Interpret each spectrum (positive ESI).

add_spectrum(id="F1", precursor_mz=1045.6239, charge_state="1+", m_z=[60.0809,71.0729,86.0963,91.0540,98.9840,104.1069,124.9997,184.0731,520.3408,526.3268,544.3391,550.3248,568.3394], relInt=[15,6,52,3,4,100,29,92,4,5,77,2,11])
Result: Low-mass fragments fit 104.1069 C5H14NO+, 86.0963 C5H12N+, 60.0809 C3H10N+. It comes off at 7.3 min.

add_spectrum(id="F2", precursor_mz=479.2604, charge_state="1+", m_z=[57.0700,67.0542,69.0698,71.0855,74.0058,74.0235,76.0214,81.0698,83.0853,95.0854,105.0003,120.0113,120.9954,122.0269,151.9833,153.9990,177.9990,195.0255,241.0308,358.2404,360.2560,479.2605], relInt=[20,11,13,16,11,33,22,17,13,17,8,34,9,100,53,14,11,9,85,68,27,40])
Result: [M+H]+ of C22H42N2O5S2; probably CCCCCCCCCCCCCCCC(=O)NC(CSSCC(N)C(=O)O)C(=O)O or a near isomer. Likely class: Carboxylic acids and derivatives. (p = 0.74). It comes off at 7.4 min.
Structure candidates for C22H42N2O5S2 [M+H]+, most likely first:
- CCCCCCCCCCCCCCCC(=O)NC(CSSCC(N)C(=O)O)C(=O)O (74%)
- other (26%)
Fragment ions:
- 57.0700 C4H9+
- 67.0542 C5H7+
- 69.0698 C5H9+
- 71.0855 C5H11+
- 74.0058 C2H4NS+
- 74.0235 C2H4NO2+
- 76.0214 C2H6NS+
- 81.0698 C6H9+
- 83.0853 C6H11+
- 95.0854 C7H11+
- 105.0003 C3H5O2S+
- 120.0113 C3H6NO2S+
- 120.9954 C3H5O3S+
- 122.0269 C3H8NO2S+
- 151.9833 C3H6NO2S2+
- 153.9990 C3H8NO2S2+
- 177.9990 C5H8NO2S2+
- 358.2404 C19H36NO3S+
- 360.2560 C19H38NO3S+
- 479.2605 C22H43N2O5S2+ precursor

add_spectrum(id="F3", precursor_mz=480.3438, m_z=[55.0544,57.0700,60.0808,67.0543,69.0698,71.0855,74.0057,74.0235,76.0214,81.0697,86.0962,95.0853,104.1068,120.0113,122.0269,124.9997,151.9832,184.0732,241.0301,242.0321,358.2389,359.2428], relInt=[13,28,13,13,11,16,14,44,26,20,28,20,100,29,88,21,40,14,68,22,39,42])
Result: Best ion formula, uncertain: C24H51NO6P+. (p = 0.56). It comes off at 7.4 min.
Fragment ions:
- 55.0544 C4H7+
- 57.0700 C4H9+
- 60.0808 C3H10N+
- 67.0543 C5H7+
- 69.0698 C5H9+
- 71.0855 C5H11+
- 74.0235 C2H4NO2+
- 81.0697 C6H9+
- 86.0962 C5H12N+
- 95.0853 C7H11+
- 104.1068 C5H14NO+
- 124.9997 C2H6O4P+
- 184.0732 C5H15NO4P+

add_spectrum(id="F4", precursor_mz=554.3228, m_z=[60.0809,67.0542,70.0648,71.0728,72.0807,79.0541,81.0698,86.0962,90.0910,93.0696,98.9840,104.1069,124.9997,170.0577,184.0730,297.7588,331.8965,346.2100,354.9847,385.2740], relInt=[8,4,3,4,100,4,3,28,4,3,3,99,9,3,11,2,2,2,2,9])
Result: Best ion formula, uncertain: C29H49NO7P+. This scan alone may not settle the call. (p = 0.72). It comes off at 7.4 min.
Structure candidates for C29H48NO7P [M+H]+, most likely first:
- CCC=CCC=CCC=CCC=CCC=CCC=CCCC(=O)OCC(O)COP(=O)(O)OCCN(C)C (in silico) (8%)
- CCC=CCC=CCC=CCC=CCC=CCC=CCCC(=O)OC(CO)COP(=O)(O)OCCN(C)C (in silico) (5%)
- other (87%)
Fragment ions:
- 60.0809 C3H10N+
- 67.0542 C5H7+
- 72.0807 C4H10N+
- 79.0541 C6H7+
- 86.0962 C5H12N+
- 90.0910 C4H12NO+
- 104.1069 C5H14NO+
- 124.9997 C2H6O4P+
- 184.0730 C5H15NO4P+
- 385.2740 C25H37O3+

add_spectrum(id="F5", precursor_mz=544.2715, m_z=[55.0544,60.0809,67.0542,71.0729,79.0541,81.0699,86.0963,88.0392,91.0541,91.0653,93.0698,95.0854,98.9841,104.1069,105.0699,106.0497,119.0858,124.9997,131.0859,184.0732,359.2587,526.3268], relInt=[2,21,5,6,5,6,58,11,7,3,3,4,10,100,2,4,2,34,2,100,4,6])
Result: Low-mass fragments fit 104.1069 C5H14NO+, 91.0541 C7H7+, 88.0392 C3H6NO2+, 86.0963 C5H12N+, 81.0699 C6H9+, 79.0541 C6H7+, 60.0809 C3H10N+. It comes off at 7.4 min.

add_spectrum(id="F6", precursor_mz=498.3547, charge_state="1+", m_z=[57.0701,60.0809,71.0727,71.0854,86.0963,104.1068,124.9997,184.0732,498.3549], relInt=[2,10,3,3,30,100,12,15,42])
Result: Ion C24H53NO7P+, likely [M+H]+ of C24H52NO7P; structure open. Likely class: Glycerophospholipids. (p = 0.98). It comes off at 7.4 min.
Structure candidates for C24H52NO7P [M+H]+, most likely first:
- 1-O-(1-hydroxyhexadecyl)-glycero-3-phosphocholine, CCCCCCCCCCCCCCCC(O)OCC(O)COP(=O)([O-])OCC[N+](C)(C)C (30%)
- CCCCCCCCCCCCCCC(O)COCC(O)COP(=O)([O-])OCC[N+](C)(C)C (in silico) (3%)
- other (67%)
Fragment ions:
- 60.0809 C3H10N+
- 86.0963 C5H12N+
- 104.1068 C5H14NO+
- 124.9997 C2H6O4P+
- 184.0732 C5H15NO4P+
- 498.3549 C24H53NO7P+ precursor

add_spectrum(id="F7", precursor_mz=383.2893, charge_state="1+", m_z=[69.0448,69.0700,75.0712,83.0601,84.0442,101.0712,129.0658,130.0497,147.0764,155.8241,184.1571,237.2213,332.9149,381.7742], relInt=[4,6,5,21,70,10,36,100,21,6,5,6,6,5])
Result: A weak lead: FA 16:1 amide of glutamine, C21H38N2O4, [M+H]+. (p = 0.57). It comes off at 7.4 min.
Fragment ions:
- 69.0448 C3H5N2+
- 69.0700 C5H9+
- 83.0601 C4H7N2+
- 84.0442 C4H6NO+
- 101.0712 C4H9N2O+
- 129.0658 C5H9N2O2+
- 130.0497 C5H8NO3+
- 147.0764 C5H11N2O3+
- 237.2213 C16H29O+

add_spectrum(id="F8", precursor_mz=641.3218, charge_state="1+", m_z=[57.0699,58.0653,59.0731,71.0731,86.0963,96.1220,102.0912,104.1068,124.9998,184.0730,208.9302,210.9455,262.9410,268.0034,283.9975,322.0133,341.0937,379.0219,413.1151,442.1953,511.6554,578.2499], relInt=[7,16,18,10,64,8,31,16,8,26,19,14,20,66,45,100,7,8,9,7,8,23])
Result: Formula candidates: C28H54N2O10PS+, score 0.24. Low-mass fragments fit 104.1068 C5H14NO+, 102.0912 C5H12NO+, 86.0963 C5H12N+, 58.0653 C3H8N+, 57.0699 C4H9+. It comes off at 7.5 min.

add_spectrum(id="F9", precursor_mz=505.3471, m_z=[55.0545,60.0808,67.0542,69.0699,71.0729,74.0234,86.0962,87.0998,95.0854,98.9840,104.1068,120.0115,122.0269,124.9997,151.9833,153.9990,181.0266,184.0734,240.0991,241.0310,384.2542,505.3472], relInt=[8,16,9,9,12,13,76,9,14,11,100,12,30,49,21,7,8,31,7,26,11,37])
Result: Low-mass fragments fit 104.1068 C5H14NO+, 95.0854 C7H11+, 86.0962 C5H12N+, 74.0234 C2H4NO2+, 69.0699 C5H9+, 67.0542 C5H7+, 60.0808 C3H10N+, 55.0545 C4H7+. It comes off at 7.5 min.

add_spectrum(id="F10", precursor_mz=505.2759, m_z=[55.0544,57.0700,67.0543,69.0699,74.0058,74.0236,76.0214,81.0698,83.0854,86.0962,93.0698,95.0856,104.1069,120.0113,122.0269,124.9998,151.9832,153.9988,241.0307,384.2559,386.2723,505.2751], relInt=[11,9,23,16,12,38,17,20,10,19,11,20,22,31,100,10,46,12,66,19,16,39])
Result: A weak lead: FA 18:1 amide of cystine, C24H44N2O5S2, [M+H]+. (p = 0.56). It comes off at 7.5 min.
Fragment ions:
- 55.0544 C4H7+
- 57.0700 C4H9+
- 67.0543 C5H7+
- 69.0699 C5H9+
- 74.0058 C2H4NS+
- 74.0236 C2H4NO2+
- 76.0214 C2H6NS+
- 81.0698 C6H9+
- 83.0854 C6H11+
- 86.0962 C5H12N+
- 93.0698 C7H9+
- 95.0856 C7H11+
- 104.1069 C5H14NO+
- 120.0113 C3H6NO2S+
- 122.0269 C3H8NO2S+
- 151.9832 C3H6NO2S2+
- 153.9988 C3H8NO2S2+
- 384.2559 C21H38NO3S+
- 386.2723 C21H40NO3S+
- 505.2751 C24H45N2O5S2+ precursor

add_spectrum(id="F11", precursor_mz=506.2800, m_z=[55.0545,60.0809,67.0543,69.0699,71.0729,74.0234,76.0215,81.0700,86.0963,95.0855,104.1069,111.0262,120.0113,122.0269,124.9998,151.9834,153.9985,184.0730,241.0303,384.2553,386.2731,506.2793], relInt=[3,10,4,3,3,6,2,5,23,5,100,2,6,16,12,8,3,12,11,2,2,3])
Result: Best ion formula, uncertain: C24H45N2O5S2+. What was isolated is the M+1 isotope of that ion. (p = 0.84). It comes off at 7.5 min.

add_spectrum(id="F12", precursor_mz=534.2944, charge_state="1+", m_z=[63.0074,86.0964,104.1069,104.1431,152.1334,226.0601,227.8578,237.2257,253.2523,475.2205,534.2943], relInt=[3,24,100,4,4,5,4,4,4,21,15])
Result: Probably LPC 16:0, C24H50NO7P, as [M+K]+. (p = 0.80). It comes off at 7.6 min.
Fragment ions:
- 86.0964 C5H12N+
- 104.1069 C5H14NO+
- 475.2205 C21H41KO7P+
- 534.2943 C24H50KNO7P+ precursor

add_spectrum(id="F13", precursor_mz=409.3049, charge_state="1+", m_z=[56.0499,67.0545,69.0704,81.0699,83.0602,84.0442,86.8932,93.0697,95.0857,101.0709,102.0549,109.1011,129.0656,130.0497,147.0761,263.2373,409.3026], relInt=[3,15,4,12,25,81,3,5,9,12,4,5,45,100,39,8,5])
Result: A weak lead: FA 18:2 amide of glutamine, C23H40N2O4, [M+H]+. (p = 0.55). It comes off at 7.6 min.
Fragment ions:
- 67.0545 C5H7+
- 69.0704 C5H9+
- 81.0699 C6H9+
- 83.0602 C4H7N2+
- 84.0442 C4H6NO+
- 93.0697 C7H9+
- 95.0857 C7H11+
- 101.0709 C4H9N2O+
- 102.0549 C4H8NO2+
- 109.1011 C8H13+
- 129.0656 C5H9N2O2+
- 130.0497 C5H8NO3+
- 147.0761 C5H11N2O3+
- 263.2373 C18H31O+
- 409.3026 C23H41N2O4+ precursor

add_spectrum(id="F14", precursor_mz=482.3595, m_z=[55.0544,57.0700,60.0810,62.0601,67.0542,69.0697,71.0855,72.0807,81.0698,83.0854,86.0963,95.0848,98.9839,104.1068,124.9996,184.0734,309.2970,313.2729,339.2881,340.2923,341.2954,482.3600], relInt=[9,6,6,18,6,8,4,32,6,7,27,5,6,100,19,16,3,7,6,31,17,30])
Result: A weak lead: LPC O-16:0, C24H52NO6P, [M+H]+. (p = 0.55). It comes off at 7.7 min.
Fragment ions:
- 55.0544 C4H7+
- 57.0700 C4H9+
- 60.0810 C3H10N+
- 62.0601 C2H8NO+
- 67.0542 C5H7+
- 69.0697 C5H9+
- 72.0807 C4H10N+
- 81.0698 C6H9+
- 83.0854 C6H11+
- 86.0963 C5H12N+
- 95.0848 C7H11+
- 98.9839 H4O4P+
- 104.1068 C5H14NO+
- 124.9996 C2H6O4P+
- 184.0734 C5H15NO4P+
- 313.2729 C19H37O3+
- 339.2881 C21H39O3+
- 482.3600 C24H53NO6P+ precursor

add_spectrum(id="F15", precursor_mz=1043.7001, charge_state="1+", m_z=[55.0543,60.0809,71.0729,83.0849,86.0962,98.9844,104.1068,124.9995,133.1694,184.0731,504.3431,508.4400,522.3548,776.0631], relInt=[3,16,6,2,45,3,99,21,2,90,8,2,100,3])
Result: Composition C52H105N2O14P2+; not identified further. Likely class: Glycerophospholipids. (p = 0.99). It comes off at 7.7 min.
Fragment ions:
- 60.0809 C3H10N+
- 86.0962 C5H12N+
- 104.1068 C5H14NO+
- 124.9995 C2H6O4P+
- 184.0731 C5H15NO4P+
- 504.3431 C26H51NO6P+

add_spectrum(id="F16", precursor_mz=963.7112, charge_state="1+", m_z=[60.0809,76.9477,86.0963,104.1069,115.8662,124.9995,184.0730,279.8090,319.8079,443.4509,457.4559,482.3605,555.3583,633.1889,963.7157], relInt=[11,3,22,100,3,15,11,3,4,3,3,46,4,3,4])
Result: Best ion formula, uncertain: C48H105N2O12P2+. Likely class: Glycerophospholipids. (p = 0.89). It comes off at 7.8 min.
Fragment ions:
- 60.0809 C3H10N+
- 86.0963 C5H12N+
- 104.1069 C5H14NO+
- 124.9995 C2H6O4P+
- 184.0730 C5H15NO4P+
- 482.3605 C24H53NO6P+
- 963.7157 C48H105N2O12P2+ precursor

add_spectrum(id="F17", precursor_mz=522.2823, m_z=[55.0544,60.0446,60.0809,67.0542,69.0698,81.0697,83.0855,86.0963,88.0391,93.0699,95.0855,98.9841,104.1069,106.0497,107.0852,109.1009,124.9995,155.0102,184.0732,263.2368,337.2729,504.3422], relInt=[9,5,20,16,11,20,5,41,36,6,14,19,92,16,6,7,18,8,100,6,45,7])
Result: Probably LPS 18:2, C24H44NO9P, as [M+H]+. This scan alone may not settle the call. (p = 0.80). It comes off at 7.8 min.
Fragment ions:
- 55.0544 C4H7+
- 60.0446 C2H6NO+
- 60.0809 C3H10N+
- 67.0542 C5H7+
- 69.0698 C5H9+
- 81.0697 C6H9+
- 83.0855 C6H11+
- 86.0963 C5H12N+
- 88.0391 C3H6NO2+
- 93.0699 C7H9+
- 95.0855 C7H11+
- 98.9841 H4O4P+
- 104.1069 C5H14NO+
- 106.0497 C3H8NO3+
- 107.0852 C8H11+
- 109.1009 C8H13+
- 124.9995 C2H6O4P+
- 155.0102 C3H8O5P+
- 184.0732 C5H15NO4P+
- 263.2368 C18H31O+
- 337.2729 C21H37O3+

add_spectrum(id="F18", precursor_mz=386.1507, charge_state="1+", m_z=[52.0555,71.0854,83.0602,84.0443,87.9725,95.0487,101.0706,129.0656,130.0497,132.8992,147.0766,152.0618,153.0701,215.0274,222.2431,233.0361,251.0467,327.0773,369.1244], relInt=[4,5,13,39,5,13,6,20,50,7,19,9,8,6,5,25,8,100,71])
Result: Composition C21H25NO4P+; not identified further. Likely class: Organic phosphoric acids and derivatives. This scan alone may not settle the call. (p = 0.95). It comes off at 7.9 min.
Fragment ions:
- 71.0854 C5H11+
- 95.0487 C6H7O+
- 153.0701 C12H9+
- 233.0361 C12H10O3P+
- 251.0467 C12H12O4P+
- 327.0773 C18H16O4P+
- 369.1244 C21H22O4P+

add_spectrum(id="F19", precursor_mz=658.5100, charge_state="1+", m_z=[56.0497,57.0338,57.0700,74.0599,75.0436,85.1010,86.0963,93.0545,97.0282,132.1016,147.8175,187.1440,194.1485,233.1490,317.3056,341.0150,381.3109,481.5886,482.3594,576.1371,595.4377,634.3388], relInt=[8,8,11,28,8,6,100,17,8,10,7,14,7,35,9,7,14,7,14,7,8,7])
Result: Best ion formula, uncertain: C33H72NO11+. This scan alone may not settle the call. (p = 0.68). It comes off at 8.0 min.
Fragment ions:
- 57.0338 C3H5O+
- 57.0700 C4H9+
- 75.0436 C3H7O2+
- 85.1010 C6H13+
- 93.0545 C3H9O3+
- 97.0282 C5H5O2+
- 317.3056 C19H41O3+

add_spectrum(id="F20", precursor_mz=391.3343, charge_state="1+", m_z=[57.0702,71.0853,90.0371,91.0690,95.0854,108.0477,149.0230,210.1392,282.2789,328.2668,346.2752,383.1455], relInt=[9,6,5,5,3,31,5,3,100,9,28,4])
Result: Low-mass fragments fit 71.0853 C5H11+, 57.0702 C4H9+. It comes off at 8.2 min.

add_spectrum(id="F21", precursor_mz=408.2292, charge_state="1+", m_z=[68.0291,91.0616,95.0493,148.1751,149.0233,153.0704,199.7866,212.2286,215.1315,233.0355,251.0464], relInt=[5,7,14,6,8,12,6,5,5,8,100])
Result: [M+NH4]+ of C22H31O4P; probably Isodecyl diphenyl phosphate, CC(C)CCCCCCCOP(=O)(Oc1ccccc1)Oc1ccccc1 or a near isomer. Likely class: Organic phosphoric acids and derivatives. (p = 0.88). It comes off at 8.3 min.
Structure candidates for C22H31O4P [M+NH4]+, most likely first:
- Isodecyl diphenyl phosphate, CC(C)CCCCCCCOP(=O)(Oc1ccccc1)Oc1ccccc1 (49%)
- decyl diphenyl phosphate, CCCCCCCCCCOP(=O)(Oc1ccccc1)Oc1ccccc1 (8%)
- 3,7-dimethyloctyl diphenyl phosphate, CC(C)CCCC(C)CCOP(=O)(Oc1ccccc1)Oc1ccccc1 (5%)
- other (38%)
Fragment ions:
- 95.0493 C6H7O+
- 153.0704 C12H9+
- 251.0464 C12H12O4P+

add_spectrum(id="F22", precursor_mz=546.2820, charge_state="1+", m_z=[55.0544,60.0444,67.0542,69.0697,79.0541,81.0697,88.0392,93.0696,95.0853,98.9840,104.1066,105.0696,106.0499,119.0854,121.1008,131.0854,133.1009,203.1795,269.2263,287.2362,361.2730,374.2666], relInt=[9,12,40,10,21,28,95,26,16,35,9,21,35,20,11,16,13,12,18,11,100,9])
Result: A weak lead: LPS 20:4, C26H44NO9P, [M+H]+. (p = 0.58). It comes off at 8.7 min.
Fragment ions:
- 55.0544 C4H7+
- 60.0444 C2H6NO+
- 67.0542 C5H7+
- 69.0697 C5H9+
- 79.0541 C6H7+
- 81.0697 C6H9+
- 88.0392 C3H6NO2+
- 93.0696 C7H9+
- 95.0853 C7H11+
- 98.9840 H4O4P+
- 104.1066 C5H14NO+
- 105.0696 C8H9+
- 106.0499 C3H8NO3+
- 119.0854 C9H11+
- 121.1008 C9H13+
- 131.0854 C10H11+
- 133.1009 C10H13+
- 203.1795 C15H23+
- 269.2263 C20H29+
- 287.2362 C20H31O+
- 361.2730 C23H37O3+

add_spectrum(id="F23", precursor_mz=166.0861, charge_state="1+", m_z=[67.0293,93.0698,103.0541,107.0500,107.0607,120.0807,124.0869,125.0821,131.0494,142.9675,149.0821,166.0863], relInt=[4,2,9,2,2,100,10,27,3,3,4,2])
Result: [M+H]+ of C9H11NO2, probably Phenylalanine, NC(Cc1ccccc1)C(=O)O. Likely class: Carboxylic acids and derivatives. (p = 0.89). It comes off at 9.0 min.
Structure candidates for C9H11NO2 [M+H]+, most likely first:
- Phenylalanine, NC(Cc1ccccc1)C(=O)O (89%)
- other (11%)
Fragment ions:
- 103.0541 C8H7+
- 120.0807 C8H10N+ phenylalanine immonium
- 166.0863 C9H12NO2+ precursor

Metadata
Species: Mus musculus
Acquired on: Q Exactive
Preparation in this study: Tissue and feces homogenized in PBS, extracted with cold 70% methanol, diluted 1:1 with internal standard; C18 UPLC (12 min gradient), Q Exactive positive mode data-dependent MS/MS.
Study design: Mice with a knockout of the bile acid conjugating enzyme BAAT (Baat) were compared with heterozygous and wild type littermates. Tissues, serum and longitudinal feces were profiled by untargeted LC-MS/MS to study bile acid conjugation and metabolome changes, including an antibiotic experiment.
Genotype: wild type
Extract: 70% methanol
Material: kidney
Project: BAAT knockout mouse metabolome
Keywords: Mouse, bile acid, BAAT
